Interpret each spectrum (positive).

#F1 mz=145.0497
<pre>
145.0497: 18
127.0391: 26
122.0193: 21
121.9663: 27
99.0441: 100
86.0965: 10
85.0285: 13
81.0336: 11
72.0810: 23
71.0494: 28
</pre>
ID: Losses from the precursor: H2O to 127.0391, CH2O2 to 99.0441, C2H4O2 to 85.0285, C2H2O3 to 71.0494. By mass alone: 85.0285 C4H5O2+. Observed at 0.9 min.

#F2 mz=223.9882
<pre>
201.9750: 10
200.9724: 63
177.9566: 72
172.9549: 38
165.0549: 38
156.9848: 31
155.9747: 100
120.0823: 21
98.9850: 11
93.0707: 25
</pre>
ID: Reads as inorganic or metal-containing ion. Estimated probability 0.80. Observed at 0.9 min.

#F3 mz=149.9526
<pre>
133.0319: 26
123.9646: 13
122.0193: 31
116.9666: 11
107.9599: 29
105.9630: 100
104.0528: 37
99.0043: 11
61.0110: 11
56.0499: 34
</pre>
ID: Reads as inorganic or metal-containing ion. A better scan would help confirm this. Estimated probability 0.78. Observed at 0.9 min.

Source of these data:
Species: Mus musculus
Acquired on: Q-Exactive
Preparation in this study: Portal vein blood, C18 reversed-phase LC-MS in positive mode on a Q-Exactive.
Material: portal vein blood
Time: 4 weeks
Genotype: LDLR knockout
Medium: high-fat diet
Treatment: air (control)
Method: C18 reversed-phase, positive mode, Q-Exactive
Latitude and longitude as deposited: 32.84 N, 117.26 W
Title: Mouse Blood Metabolites
MassIVE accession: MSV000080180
